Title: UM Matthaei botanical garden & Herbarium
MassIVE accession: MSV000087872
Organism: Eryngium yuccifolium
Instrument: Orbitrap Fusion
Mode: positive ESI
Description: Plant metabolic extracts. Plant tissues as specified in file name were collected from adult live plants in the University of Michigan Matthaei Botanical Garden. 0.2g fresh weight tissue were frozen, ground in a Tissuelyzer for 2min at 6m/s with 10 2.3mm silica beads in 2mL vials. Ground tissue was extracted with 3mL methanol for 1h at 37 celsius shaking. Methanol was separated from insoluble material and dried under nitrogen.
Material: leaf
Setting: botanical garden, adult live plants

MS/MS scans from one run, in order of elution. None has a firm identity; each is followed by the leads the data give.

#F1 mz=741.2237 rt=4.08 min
287.055 999 C15H11O6+
85.029 274 C4H5O2+
433.113 149 C21H21O10+
145.050 95 C6H9O4+
127.039 71 C6H7O3+
71.050 66 C4H7O+
129.055 62 C6H9O3+
97.029 41 C5H5O2+
69.034 25
-> Tentatively CC1OC(Oc2c(-c3ccc(O)cc3)oc3cc(OC4OC(CO)C(O)C(O)C4OC4OC(C)C(O)C(O)C4O)cc(O)c3c2=O)C(O)C(O)C1O or a related isomer (C33H40O19, [M+H]+). Likely class: Flavonoids. (p = 0.53).
Chance of each structure for C33H40O19 [M+H]+: 16% Kaempferol-3-Glucoside-2''-Rhamnoside-7-Rhamnoside, CC1OC(Oc2cc(O)c3c(=O)c(OC4OC(CO)C(O)C(O)C4OC4OC(C)C(O)C(O)C4O)c(-c4ccc(O)cc4)oc3c2)C(O)C(O)C1O | 10% CC1OC(Oc2cc(O)c3c(=O)c(OC4OC(C)C(O)C(O)C4OC4OC(CO)C(O)C(O)C4O)c(-c4ccc(O)cc4)oc3c2)C(O)C(O)C1O | 9% CC1OC(Oc2c(-c3ccc(O)cc3)oc3cc(OC4OC(CO)C(O)C(O)C4OC4OC(C)C(O)C(O)C4O)cc(O)c3c2=O)C(O)C(O)C1O | 8% CC1OC(Oc2cc(O)c3c(=O)c(OC4OC(C)C(OC5OC(CO)C(O)C(O)C5O)C(O)C4O)c(-c4ccc(O)cc4)oc3c2)C(O)C(O)C1O | 57% other

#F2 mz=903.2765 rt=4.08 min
287.055 999 C15H11O6+
85.029 395 C4H5O2+
145.050 156 C6H9O4+
127.039 117 C6H7O3+
433.113 107 C21H21O10+
129.055 87 C6H9O3+
97.029 80 C5H5O2+
111.044 48 C6H7O2+
133.050 43 C5H9O4+
71.050 43 C4H7O+
69.034 39
83.050 31
147.065 31
109.029 30
163.060 23
91.039 23
595.167 22
-> Tentatively CC1OC(OCC2OC(OC3C(Oc4c(-c5ccc(O)cc5)oc5cc(OC6OC(C)C(O)C(O)C6O)cc(O)c5c4=O)OC(CO)C(O)C3O)C(O)C(O)C2O)C(O)C(O)C1O or a related isomer (C39H50O24, [M+H]+). Likely class: Flavonoids. (p = 0.53).
Chance of each structure for C39H50O24 [M+H]+: 13% CC1OC(Oc2c(-c3ccc(O)cc3)oc3cc(OC4OC(C)C(O)C(O)C4OC4OC(CO)C(O)C(O)C4OC4OC(CO)C(O)C(O)C4O)cc(O)c3c2=O)C(O)C(O)C1O | 8% CC1OC(OCC2OC(OC3C(Oc4c(-c5ccc(O)cc5)oc5cc(OC6OC(C)C(O)C(O)C6O)cc(O)c5c4=O)OC(CO)C(O)C3O)C(O)C(O)C2O)C(O)C(O)C1O | 7% CC1OC(OC2C(O)C(C)OC(Oc3cc(O)c4c(=O)c(OC5OC(COC6OC(CO)C(O)C(O)C6O)C(O)C(O)C5O)c(-c5ccc(O)cc5)oc4c3)C2O)C(O)C(O)C1O | 4% CC1OC(Oc2cc(O)c3c(=O)c(OC4OC(C)C(OC5OC(CO)C(O)C(O)C5O)C(O)C4O)c(-c4ccc(O)cc4)oc3c2)C(O)C(O)C1OC1OC(CO)C(O)C(O)C1O | 68% other

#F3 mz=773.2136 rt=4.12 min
287.055 999 C15H11O6+
85.029 135 C4H5O2+
163.060 111 C6H11O5+
145.050 106 C6H9O4+
91.040 73 C3H7O3+
127.039 66 C6H7O3+
97.029 44 C5H5O2+
61.029 26
-> Ion C33H41O21+, likely [M+H]+ of C33H40O21; structure open. Likely class: Flavonoids. (p = 0.98).
Chance of each structure for C33H40O21 [M+H]+: 13% Kaempferol 3-sophorotrioside, O=c1c(OC2OC(CO)C(O)C(O)C2OC2OC(CO)C(O)C(O)C2OC2OC(CO)C(O)C(O)C2O)c(-c2ccc(O)cc2)oc2cc(O)cc(O)c12 | 87% other

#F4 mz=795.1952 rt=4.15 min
795.196 999 precursor
509.148 928 C18H30NaO15+
365.105 107
409.185 52 C19H30NaO8+
491.138 52 C18H28NaO14+
670.607 35
82.927 34
334.988 32
271.143 32
470.220 29
678.728 29
420.004 28
317.684 27
149.006 24
59.963 23
-> Tentative composition C33H40NaO21+. Likely class: Flavonoids. (p = 0.81)

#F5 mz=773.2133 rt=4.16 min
287.055 999 C15H11O6+
85.029 153 C4H5O2+
145.050 131 C6H9O4+
163.060 84 C6H11O5+
127.039 74 C6H7O3+
91.039 71 C3H7O3+
97.029 47 C5H5O2+
-> Ion C33H41O21+, likely [M+H]+ of C33H40O21; structure open. Likely class: Flavonoids. (p = 0.98).
Chance of each structure for C33H40O21 [M+H]+: 13% Kaempferol 3-sophorotrioside, O=c1c(OC2OC(CO)C(O)C(O)C2OC2OC(CO)C(O)C(O)C2OC2OC(CO)C(O)C(O)C2O)c(-c2ccc(O)cc2)oc2cc(O)cc(O)c12 | 87% other

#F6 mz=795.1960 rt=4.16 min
509.148 999 C18H30NaO15+
795.197 900 precursor
633.141 127
329.085 121 C12H18NaO9+
747.826 92
452.216 75
355.237 73
365.109 69 C14H21O11+
57.005 52
-> Tentatively O=c1c(OC2OC(COC3OC(CO)C(OC4OC(CO)C(O)C(O)C4O)C(O)C3O)C(O)C(O)C2O)c(-c2ccc(O)cc2)oc2cc(O)cc(O)c12 or a related isomer (C33H40O21, [M+Na]+). Likely class: Flavonoids. (p = 0.53).
Chance of each structure for C33H40O21 [M+Na]+: 8% O=c1cc(-c2ccc(O)c(O)c2)oc2cc(OC3OC(COC4OC(CO)C(O)C(O)C4O)C(O)C(O)C3OC3OC(CO)C(O)C(O)C3O)cc(O)c12 (in silico) | 6% O=c1c(OC2OC(COC3OC(CO)C(O)C(O)C3O)C(O)C(O)C2OC2OC(CO)C(O)C(O)C2O)c(-c2ccc(O)cc2)oc2cc(O)cc(O)c12 | 6% Kaempferol 3-sophorotrioside, O=c1c(OC2OC(CO)C(O)C(O)C2OC2OC(CO)C(O)C(O)C2OC2OC(CO)C(O)C(O)C2O)c(-c2ccc(O)cc2)oc2cc(O)cc(O)c12 | 4% O=c1c(OC2OC(COC3OC(CO)C(OC4OC(CO)C(O)C(O)C4O)C(O)C3O)C(O)C(O)C2O)c(-c2ccc(O)cc2)oc2cc(O)cc(O)c12 | 76% other

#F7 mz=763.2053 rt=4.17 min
331.100 999 C12H20NaO9+
617.148 940 C27H30NaO15+ loss of C6H10O4
309.037 871 C15H10NaO6+
455.095 847 C21H20NaO10+
763.207 533 precursor
477.157 335 C27H25O8+
169.047 177 C6H10NaO4+
308.029 74
331.136 69
612.614 56
401.826 53
70.033 42
-> Tentatively CC1OC(Oc2c(-c3ccc(O)cc3)oc3cc(OC4OC(CO)C(O)C(O)C4OC4OC(C)C(O)C(O)C4O)cc(O)c3c2=O)C(O)C(O)C1O or a related isomer (C33H40O19, [M+Na]+). Likely class: Flavonoids. (p = 0.52).
Chance of each structure for C33H40O19 [M+Na]+: 28% CC1OC(Oc2c(-c3ccc(O)cc3)oc3cc(OC4OC(CO)C(O)C(O)C4OC4OC(C)C(O)C(O)C4O)cc(O)c3c2=O)C(O)C(O)C1O | 23% Kaempferol-3-Glucoside-2''-Rhamnoside-7-Rhamnoside, CC1OC(Oc2cc(O)c3c(=O)c(OC4OC(CO)C(O)C(O)C4OC4OC(C)C(O)C(O)C4O)c(-c4ccc(O)cc4)oc3c2)C(O)C(O)C1O | 19% Kaempferol-3-O-robinoside-7-O-rhamnoside, CC1OC(OCC2OC(Oc3c(-c4ccc(O)cc4)oc4cc(OC5OC(C)C(O)C(O)C5O)cc(O)c4c3=O)C(O)C(O)C2O)C(O)C(O)C1O | 30% other

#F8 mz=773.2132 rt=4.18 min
287.055 999 C15H11O6+
85.029 196 C4H5O2+
145.050 148 C6H9O4+
163.060 101 C6H11O5+
91.039 98 C3H7O3+
127.039 96 C6H7O3+
97.029 62 C5H5O2+
61.029 32
-> Tentatively Quercetin 3-galactoside-7-neohesperidoside, CC1OC(OC2C(Oc3cc(O)c4c(=O)c(OC5OC(CO)C(O)C(O)C5O)c(-c5ccc(O)c(O)c5)oc4c3)OC(CO)C(O)C2O)C(O)C(O)C1O or a related isomer (C33H40O21, [M+H]+). This scan alone may not settle the call. (p = 0.51)

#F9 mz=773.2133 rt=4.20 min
287.055 999 C15H11O6+
145.050 203 C6H9O4+
85.029 186 C4H5O2+
127.039 90 C6H7O3+
163.060 77 C6H11O5+
91.039 64 C3H7O3+
97.029 59 C5H5O2+
317.066 36
318.068 35
109.029 25
387.272 20
71.050 20
-> Ion C33H41O21+, likely [M+H]+ of C33H40O21; structure open. Likely class: Flavonoids. This scan alone may not settle the call. (p = 0.89).
Chance of each structure for C33H40O21 [M+H]+: 6% CC1OC(OC2C(Oc3c(-c4ccc(O)c(O)c4)oc4cc(OC5OC(CO)C(O)C(O)C5O)cc(O)c4c3=O)OC(CO)C(O)C2O)C(O)C(O)C1O | 3% CC1OC(OCC2OC(Oc3c(-c4ccc(O)cc4)oc4cc(O)c(OC5OC(CO)C(O)C(O)C5O)c(O)c4c3=O)C(O)C(O)C2O)C(O)C(O)C1O | 3% CC1OC(OCC2OC(Oc3cc(O)c4c(=O)c(OC5OC(CO)C(O)C(O)C5O)c(-c5ccc(O)c(O)c5)oc4c3)C(O)C(O)C2O)C(O)C(O)C1O | 88% other

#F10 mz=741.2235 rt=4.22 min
287.055 999 C15H11O6+
85.029 224 C4H5O2+
129.055 104 C6H9O3+
83.050 103 C5H7O+
111.044 84 C6H7O2+
71.050 75 C4H7O+
433.114 65 C21H21O10+
127.039 47 C6H7O3+
145.050 38
97.029 24
-> Tentatively CC1OC(Oc2c(-c3ccc(O)cc3)oc3cc(OC4OC(CO)C(O)C(O)C4OC4OC(C)C(O)C(O)C4O)cc(O)c3c2=O)C(O)C(O)C1O or a related isomer (C33H40O19, [M+H]+). Likely class: Flavonoids. (p = 0.53).
Chance of each structure for C33H40O19 [M+H]+: 16% Kaempferol-3-Glucoside-2''-Rhamnoside-7-Rhamnoside, CC1OC(Oc2cc(O)c3c(=O)c(OC4OC(CO)C(O)C(O)C4OC4OC(C)C(O)C(O)C4O)c(-c4ccc(O)cc4)oc3c2)C(O)C(O)C1O | 10% CC1OC(Oc2cc(O)c3c(=O)c(OC4OC(C)C(O)C(O)C4OC4OC(CO)C(O)C(O)C4O)c(-c4ccc(O)cc4)oc3c2)C(O)C(O)C1O | 9% CC1OC(Oc2c(-c3ccc(O)cc3)oc3cc(OC4OC(CO)C(O)C(O)C4OC4OC(C)C(O)C(O)C4O)cc(O)c3c2=O)C(O)C(O)C1O | 8% CC1OC(Oc2cc(O)c3c(=O)c(OC4OC(C)C(OC5OC(CO)C(O)C(O)C5O)C(O)C4O)c(-c4ccc(O)cc4)oc3c2)C(O)C(O)C1O | 57% other

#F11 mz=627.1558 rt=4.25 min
303.050 999 C15H11O7+
287.057 309 C15H11O6+
85.029 111 C4H5O2+
145.050 95 C6H9O4+
299.056 76 C16H11O6+
91.039 71 C3H7O3+
97.029 61 C5H5O2+
163.061 54 C6H11O5+
604.287 48
104.073 41
51.065 31
-> Likely Quercetin 3-O-sophoroside, O=c1c(OC2OC(CO)C(O)C(O)C2OC2OC(CO)C(O)C(O)C2O)c(-c2ccc(O)c(O)c2)oc2cc(O)cc(O)c12 or a close isomer (C27H30O17, [M+H]+). Likely class: Flavonoids. (p = 0.87).
Chance of each structure for C27H30O17 [M+H]+: 24% q-Gal-glu, O=c1c(OC2OC(CO)C(O)C(O)C2O)c(-c2ccc(O)c(O)c2)oc2cc(OC3OC(CO)C(O)C(O)C3O)cc(O)c12 | 7% Quercetin 3-gentiobioside, O=c1c(OC2OC(COC3OC(CO)C(O)C(O)C3O)C(O)C(O)C2O)c(-c2ccc(O)c(O)c2)oc2cc(O)cc(O)c12 | 7% Quercetin 3-O-sophoroside, O=c1c(OC2OC(CO)C(O)C(O)C2OC2OC(CO)C(O)C(O)C2O)c(-c2ccc(O)c(O)c2)oc2cc(O)cc(O)c12 | 4% Quercetin-3,4'-O-di-beta-glucoside, O=c1c(OC2OC(CO)C(O)C(O)C2O)c(-c2ccc(OC3OC(CO)C(O)C(O)C3O)c(O)c2)oc2cc(O)cc(O)c12 | 4% Quercetin 3-beta-laminaribioside, O=c1c(OC2OC(CO)C(O)C(OC3OC(CO)C(O)C(O)C3O)C2O)c(-c2ccc(O)c(O)c2)oc2cc(O)cc(O)c12 | 54% other

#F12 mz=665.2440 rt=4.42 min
137.060 999 C8H9O2+
175.076 669 C11H11O2+
311.128 478 C19H19O4+
323.128 438 C20H19O4+
85.029 387 C4H5O2+
163.075 248 C10H11O2+
291.101 196 C19H15O3+
161.060 189 C10H9O2+
199.076 184 C13H11O2+
279.102 176 C18H15O3+
145.050 154 C6H9O4+
127.039 147 C6H7O3+
97.029 118 C5H5O2+
325.143 102 C20H21O4+
187.076 94 C12H11O2+
251.106 82
292.110 61
109.029 57 C6H5O2+
-> Tentatively COc1cc(C2Oc3c(OC)cc(C=CCOC4OC(CO)C(O)C(O)C4O)cc3C2CO)ccc1OC1OC(CO)C(O)C(O)C1O or a related isomer (C32H42O16, [M+H-H2O]+). Likely class: 2-arylbenzofuran flavonoids. (p = 0.52)

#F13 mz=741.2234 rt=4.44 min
287.055 999 C15H11O6+
85.029 382 C4H5O2+
127.039 302 C6H7O3+
73.029 291 C3H5O2+
145.050 221 C6H9O4+
181.050 212 C9H9O4+
161.045 161 C6H9O5+
433.113 144 C21H21O10+
69.034 121 C4H5O+
99.045 104 C5H7O2+
143.034 69 C6H7O4+
133.050 61 C5H9O4+
129.055 54 C6H9O3+
113.060 53 C6H9O2+
87.045 51 C4H7O2+
71.050 50 C4H7O+
115.039 46 C5H7O3+
179.055 44 C6H11O6+
-> Likely Grosvenorine, CC1OC(Oc2c(-c3ccc(O)cc3)oc3cc(OC4OC(C)C(O)C(O)C4OC4OC(CO)C(O)C(O)C4O)cc(O)c3c2=O)C(O)C(O)C1O or a close isomer (C33H40O19, [M+H]+). Likely class: Flavonoids. (p = 0.89)

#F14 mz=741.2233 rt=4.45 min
287.055 999 C15H11O6+
85.029 335 C4H5O2+
127.039 235 C6H7O3+
73.029 220 C3H5O2+
145.050 167 C6H9O4+
181.050 137 C9H9O4+
99.044 121 C5H7O2+
433.112 120
161.044 114 C6H9O5+
69.034 87 C4H5O+
143.034 71 C6H7O4+
129.055 68 C6H9O3+
71.050 47 C4H7O+
97.029 45 C5H5O2+
133.050 42 C5H9O4+
113.060 40 C6H9O2+
87.045 40 C4H7O2+
115.039 37
-> Likely Grosvenorine, CC1OC(Oc2c(-c3ccc(O)cc3)oc3cc(OC4OC(C)C(O)C(O)C4OC4OC(CO)C(O)C(O)C4O)cc(O)c3c2=O)C(O)C(O)C1O or a close isomer (C33H40O19, [M+H]+). Likely class: Flavonoids. (p = 0.89)

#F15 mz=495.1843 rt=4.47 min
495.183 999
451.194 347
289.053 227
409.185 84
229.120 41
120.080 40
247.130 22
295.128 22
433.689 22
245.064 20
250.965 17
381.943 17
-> Losses from the precursor: CO2 to 451.194, C3H2O3 to 409.185.

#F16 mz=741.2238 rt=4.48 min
287.055 999 C15H11O6+
99.045 296 C5H7O2+
85.029 233 C4H5O2+
127.039 148 C6H7O3+
145.050 134 C6H9O4+
73.029 125 C3H5O2+
69.034 124 C4H5O+
161.044 113 C6H9O5+
181.050 111 C9H9O4+
129.055 102 C6H9O3+
71.050 95 C4H7O+
143.034 83 C6H7O4+
433.113 69 C21H21O10+
177.055 43 C10H9O3+
87.044 43 C4H7O2+
113.060 42 C6H9O2+
97.029 40
83.050 38
-> Likely Grosvenorine, CC1OC(Oc2c(-c3ccc(O)cc3)oc3cc(OC4OC(C)C(O)C(O)C4OC4OC(CO)C(O)C(O)C4O)cc(O)c3c2=O)C(O)C(O)C1O or a close isomer (C33H40O19, [M+H]+). Likely class: Flavonoids. (p = 0.87)

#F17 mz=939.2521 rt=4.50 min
507.148 999 C22H28NaO12+
379.100 530 C16H20NaO9+
939.252 336 precursor
793.199 118
177.055 82 C10H9O3+
147.044 64 C9H7O2+
608.962 23
-> Tentatively COc1cc(C=CC(=O)OCC2OC(OC3C(O)C(C)OC(Oc4cc(O)c5c(=O)c(OC6OC(C)C(O)C(O)C6O)c(-c6ccc(O)cc6)oc5c4)C3O)C(O)C(O)C2O)ccc1O or a related isomer (C43H48O22, [M+Na]+). Likely class: Flavonoids. (p = 0.52).
Chance of each structure for C43H48O22 [M+Na]+: 13% COc1cc(C=CC(=O)OCC2OC(OC3C(O)C(C)OC(Oc4cc(O)c5c(=O)c(OC6OC(C)C(O)C(O)C6O)c(-c6ccc(O)cc6)oc5c4)C3O)C(O)C(O)C2O)ccc1O | 3% COc1cc(C=CC(=O)OCC2OC(OC3C(Oc4cc(O)c5c(=O)c(OC6OC(C)C(O)C(O)C6O)c(-c6ccc(O)cc6)oc5c4)OC(C)C(O)C3O)C(O)C(O)C2O)ccc1O (in silico) | 84% other

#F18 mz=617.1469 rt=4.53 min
617.148 999 precursor
331.100 443 C12H20NaO9+
147.044 216 C9H7O2+
309.039 35 C15H10NaO6+
308.029 18
127.039 17
471.089 14
187.057 11
-> Likely kaempferol-3-O-rutinoside, CC1OC(OCC2OC(Oc3c(-c4ccc(O)cc4)oc4cc(O)cc(O)c4c3=O)C(O)C(O)C2O)C(O)C(O)C1O or a close isomer (C27H30O15, [M+Na]+). Likely class: Flavonoids. (p = 0.75).
Chance of each structure for C27H30O15 [M+Na]+: 48% kaempferol-3-O-rutinoside, CC1OC(OCC2OC(Oc3c(-c4ccc(O)cc4)oc4cc(O)cc(O)c4c3=O)C(O)C(O)C2O)C(O)C(O)C1O | 8% Kaempferol-7-O-neohesperidoside, CC1OC(OC2C(Oc3c(-c4ccc(O)cc4)oc4cc(O)cc(O)c4c3=O)OC(CO)C(O)C2O)C(O)C(O)C1O | 4% kaempfenol-3-rham(4)-gluc, CC1OC(OC2C(CO)OC(Oc3c(-c4ccc(O)cc4)oc4cc(O)cc(O)c4c3=O)C(O)C2O)C(O)C(O)C1O | 40% other

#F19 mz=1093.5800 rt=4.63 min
439.357 999
421.346 700 C30H45O+
145.050 526 C6H9O4+
85.029 321 C4H5O2+
895.505 219 C47H75O16+ loss of C6H14O7
127.040 203 C6H7O3+
115.039 197 C5H7O3+
163.060 181 C6H11O5+
403.336 178 C30H43+
97.029 164 C5H5O2+
325.112 146
231.174 146 C16H23O+
391.336 126
295.103 117 C11H19O9+
201.164 115 C15H21+
213.164 114 C16H21+
877.494 113
189.164 107 C14H21+
-> Ion C53H89O23+, likely [M+H]+ of C53H88O23; structure open. Likely class: Prenol lipids. (p = 0.97)

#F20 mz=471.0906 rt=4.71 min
471.090 999 precursor
185.042 256 C6H10NaO5+
309.037 153 C15H10NaO6+ loss of C6H10O5
308.029 59 C15H9NaO6+•
147.044 11 C9H7O2+
-> Likely Kaempferol-3-O-glucoside, O=c1c(OC2OC(CO)C(O)C(O)C2O)c(-c2ccc(O)cc2)oc2cc(O)cc(O)c12 or a close isomer (C21H20O11, [M+Na]+). Likely class: Flavonoids. (p = 0.81).
Chance of each structure for C21H20O11 [M+Na]+: 81% Kaempferol-3-O-glucoside, O=c1c(OC2OC(CO)C(O)C(O)C2O)c(-c2ccc(O)cc2)oc2cc(O)cc(O)c12 | 4% kaempferol 3-O-glucofuranoside, O=c1c(OC2OC(C(O)CO)C(O)C2O)c(-c2ccc(O)cc2)oc2cc(O)cc(O)c12 | 15% other

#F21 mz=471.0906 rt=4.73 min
471.090 999 precursor
185.042 241 C6H10NaO5+
309.037 153 C15H10NaO6+ loss of C6H10O5
308.029 56 C15H9NaO6+•
-> Likely Kaempferol-3-O-glucoside, O=c1c(OC2OC(CO)C(O)C(O)C2O)c(-c2ccc(O)cc2)oc2cc(O)cc(O)c12 or a close isomer (C21H20O11, [M+Na]+). Likely class: Flavonoids. (p = 0.82).
Chance of each structure for C21H20O11 [M+Na]+: 82% Kaempferol-3-O-glucoside, O=c1c(OC2OC(CO)C(O)C(O)C2O)c(-c2ccc(O)cc2)oc2cc(O)cc(O)c12 | 4% kaempferol 3-O-glucofuranoside, O=c1c(OC2OC(C(O)CO)C(O)C2O)c(-c2ccc(O)cc2)oc2cc(O)cc(O)c12 | 14% other

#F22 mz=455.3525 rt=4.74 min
293.102 999
455.352 215 precursor
191.180 195 C14H23+
189.164 195 C14H21+
353.247 194 C24H33O2+ loss of C6H14O
95.086 160 C7H11+
109.102 158 C8H13+
437.342 151 C30H45O2+ loss of H2O
217.196 140 C16H25+
207.138 133 C13H19O2+
121.101 130 C9H13+
371.258 114
135.117 105 C10H15+
161.133 94 C12H17+
189.128 88 C13H17O+
107.086 79 C8H11+
419.330 71
187.148 71 C14H19+
-> The ion is C30H47O3+. Likely class: Prenol lipids. (p = 1.00)

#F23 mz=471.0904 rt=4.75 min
471.090 999 precursor
185.042 203 C6H10NaO5+
309.037 137 C15H10NaO6+ loss of C6H10O5
308.029 48
369.242 26
453.337 19
435.326 9
121.102 8
351.229 7
95.086 6
-> Likely Kaempferol-3-O-glucoside, O=c1c(OC2OC(CO)C(O)C(O)C2O)c(-c2ccc(O)cc2)oc2cc(O)cc(O)c12 or a close isomer (C21H20O11, [M+Na]+). Likely class: Flavonoids. (p = 0.80).
Chance of each structure for C21H20O11 [M+Na]+: 80% Kaempferol-3-O-glucoside, O=c1c(OC2OC(CO)C(O)C(O)C2O)c(-c2ccc(O)cc2)oc2cc(O)cc(O)c12 | 4% kaempferol 3-O-glucofuranoside, O=c1c(OC2OC(C(O)CO)C(O)C2O)c(-c2ccc(O)cc2)oc2cc(O)cc(O)c12 | 16% other

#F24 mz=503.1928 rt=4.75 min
137.060 999 C8H9O2+
341.103 208 C19H17O6+ loss of C7H14O4
255.159 151 C14H23O4+
175.076 141 C11H11O2+
323.128 81 C20H19O4+ loss of C6H12O6
311.127 74
237.148 60 C14H21O3+
85.029 60 C4H5O2+
291.102 58 C19H15O3+
163.075 42 C10H11O2+
161.060 41 C10H9O2+
217.050 40 C12H9O4+
199.075 36
299.061 32
323.093 30
279.102 28
97.029 26
187.076 25
-> Likely Dehydrodiconiferyl alcohol 4-O-beta-D-glucopyranoside, COc1cc(C2Oc3c(OC)cc(C=CCO)cc3C2CO)ccc1OC1OC(CO)C(O)C(O)C1O or a close isomer (C26H32O11, [M+H-H2O]+). (p = 0.77).
Chance of each structure for C26H32O11 [M+H-H2O]+: 17% Dehydrodiconiferyl alcohol 4-O-beta-D-glucopyranoside, COc1cc(C2Oc3c(OC)cc(C=CCO)cc3C2CO)ccc1OC1OC(CO)C(O)C(O)C1O | 83% other

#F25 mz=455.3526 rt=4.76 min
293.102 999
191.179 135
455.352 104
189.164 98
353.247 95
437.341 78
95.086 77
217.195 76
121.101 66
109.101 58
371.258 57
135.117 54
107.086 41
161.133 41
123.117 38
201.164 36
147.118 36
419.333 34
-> The ion is C30H47O3+. Much of the strong signal is not assigned to this ion.
